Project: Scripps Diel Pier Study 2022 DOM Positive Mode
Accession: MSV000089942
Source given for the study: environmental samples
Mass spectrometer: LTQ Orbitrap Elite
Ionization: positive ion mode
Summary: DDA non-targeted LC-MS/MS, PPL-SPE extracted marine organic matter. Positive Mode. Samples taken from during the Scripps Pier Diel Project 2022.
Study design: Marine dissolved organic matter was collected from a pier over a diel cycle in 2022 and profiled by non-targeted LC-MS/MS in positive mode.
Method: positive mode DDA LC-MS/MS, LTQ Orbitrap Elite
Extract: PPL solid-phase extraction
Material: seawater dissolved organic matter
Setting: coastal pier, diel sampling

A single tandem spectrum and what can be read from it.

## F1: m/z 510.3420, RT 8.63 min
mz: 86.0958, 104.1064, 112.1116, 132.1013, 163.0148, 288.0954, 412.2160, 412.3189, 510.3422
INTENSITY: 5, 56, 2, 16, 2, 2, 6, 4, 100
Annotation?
Likely LDGCC 18:4, CCC=CCC=CCC=CCC=CCCCCC(=O)OCC(O)COC(OCC[N+](C)(C)C)C(=O)[O-] or a close isomer (C28H47NO7, [M+H]+). Confidence 0.89.
Ranked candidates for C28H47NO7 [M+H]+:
- 36% LDGCC 18:4, CCC=CCC=CCC=CCC=CCCCCC(=O)OCC(O)COC(OCC[N+](C)(C)C)C(=O)[O-]
- 64% other
Fragment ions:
- m/z 86.0958 C5H12N+
- m/z 104.1064 C5H14NO+
- m/z 132.1013 C6H14NO2+
- m/z 412.3189 C27H42NO2+ (loss of CH6O5)
- m/z 510.3422 precursor
